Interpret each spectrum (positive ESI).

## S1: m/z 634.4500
(617.4288 8) C33H61O10+ / (335.2593 11) C21H35O3+ /
(291.2328 83) C19H31O2+ / (247.2066 38) C17H27O+ /
(209.1178 13) C12H17O3+ / (177.1128 31) C8H17O4+ /
(165.0916 25) C10H13O2+ / (147.0809 10) C10H11O+ /
(133.0864 100) C6H13O3+ / (121.0652 14) C8H9O+
Result: Tentatively Nonoxynol-9, CCCCCCCCCc1ccc(OCCOCCOCCOCCOCCOCCOCCOCCOCCO)cc1 (C33H60O10, [M+NH4]+). Eluted at 391 s.
Ranked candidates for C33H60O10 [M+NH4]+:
  52% Nonoxynol-9, CCCCCCCCCc1ccc(OCCOCCOCCOCCOCCOCCOCCOCCOCCO)cc1
  7% CCC(C)CCC(CC)c1ccc(OCCOCCOCCOCCOCCOCCOCCOCCOCCO)cc1
  6% CCC(C)CC(C)(CC)c1ccc(OCCOCCOCCOCCOCCOCCOCCOCCOCCO)cc1
  5% CCCCCCC(C)(C)c1ccc(OCCOCCOCCOCCOCCOCCOCCOCCOCCO)cc1
  30% not listed

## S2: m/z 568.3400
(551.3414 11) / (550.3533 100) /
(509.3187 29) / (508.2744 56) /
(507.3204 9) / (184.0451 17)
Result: Ion formula C30H51NO7P+; adduct and structure open. A better scan would help confirm this. Much of the strong signal is not assigned to this ion. Eluted at 404 s.

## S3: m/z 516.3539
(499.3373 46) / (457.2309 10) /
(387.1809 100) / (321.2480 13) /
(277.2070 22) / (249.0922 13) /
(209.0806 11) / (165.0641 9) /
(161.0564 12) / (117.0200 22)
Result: Ion formula C27H50NO8+; adduct and structure open. A better scan would help confirm this. Much of the strong signal is not assigned to this ion. Eluted at 385 s.

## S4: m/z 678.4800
(335.2592 11) C21H35O3+ / (291.2327 82) C19H31O2+ /
(247.2065 37) C17H27O+ / (209.1178 9) C12H17O3+ /
(177.1126 32) C8H17O4+ / (165.0914 18) C10H13O2+ /
(147.0809 9) C10H11O+ / (133.0863 100) C6H13O3+ /
(131.0706 10) C6H11O3+ / (121.0650 10) C8H9O+
Result: Tentatively CCCCCCCCCc1ccc(OCCOCCOCCOCCOCCOCCOCCOCCOCCOCCO)cc1 or a related isomer (C35H64O11, [M+NH4]+). Eluted at 386 s.
Ranked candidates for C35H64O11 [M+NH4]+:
  34% CCCCCCCCCc1ccc(OCCOCCOCCOCCOCCOCCOCCOCCOCCOCCO)cc1
  6% CC(C)CC(C)CC(C)c1ccc(OCCOCCOCCOCCOCCOCCOCCOCCOCCOCCO)cc1
  6% CCC(C)CCC(CC)c1ccc(OCCOCCOCCOCCOCCOCCOCCOCCOCCOCCO)cc1
  4% CCCCCCC(C)(C)c1ccc(OCCOCCOCCOCCOCCOCCOCCOCCOCCOCCO)cc1
  3% CC(C)CCCCCCc1ccc(OCCOCCOCCOCCOCCOCCOCCOCCOCCOCCO)cc1
  47% not listed

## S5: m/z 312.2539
(312.2507 7) C18H34NO3+ precursor / (249.8845 3) /
(183.1018 100) C10H15O3+ / (165.0916 16) C10H13O2+ /
(160.0755 3) / (151.1476 3) /
(123.1173 4) / (121.1016 4) /
(121.0650 25) C8H9O+ / (95.0490 5) C6H7O+
Result: Likely NP-40, CC(C)(C)CC(C)(C)c1ccc(OCCOCCO)cc1 (C18H30O3, [M+NH4]+). Eluted at 394 s.
Ranked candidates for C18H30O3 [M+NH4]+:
  75% NP-40, CC(C)(C)CC(C)(C)c1ccc(OCCOCCO)cc1
  25% not listed

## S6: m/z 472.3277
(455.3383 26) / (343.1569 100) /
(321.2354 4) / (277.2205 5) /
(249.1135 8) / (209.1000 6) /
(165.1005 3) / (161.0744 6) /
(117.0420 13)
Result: Ion formula C25H46NO7+; adduct and structure open. A better scan would help confirm this. Much of the strong signal is not assigned to this ion. Eluted at 394 s.

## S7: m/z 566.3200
(566.3239 21) C28H50NNaO7P+ precursor / (507.2498 100) C25H41NaO7P+ /
(383.2571 25) / (361.2750 16) C23H37O3+ /
(146.9824 54) C2H5NaO4P+ / (104.1072 2)
Result: Probably LPC 20:4, C28H50NO7P, as [M+Na]+. Eluted at 394 s.

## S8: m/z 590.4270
(531.2495 100) / (291.2326 70) C19H31O2+ /
(247.2063 52) C17H27O+ / (177.1125 19) /
(165.0914 29) C10H13O2+ / (147.0808 14) C10H11O+ /
(146.9822 11) / (133.0863 87) /
(121.0650 27) C8H9O+ / (104.1071 39)
Result: Ion formula C31H60NO9+; adduct and structure open. Eluted at 397 s.

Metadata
Species: Homo sapiens
Mass spectrometer: LTQ Velos ETD
Preparation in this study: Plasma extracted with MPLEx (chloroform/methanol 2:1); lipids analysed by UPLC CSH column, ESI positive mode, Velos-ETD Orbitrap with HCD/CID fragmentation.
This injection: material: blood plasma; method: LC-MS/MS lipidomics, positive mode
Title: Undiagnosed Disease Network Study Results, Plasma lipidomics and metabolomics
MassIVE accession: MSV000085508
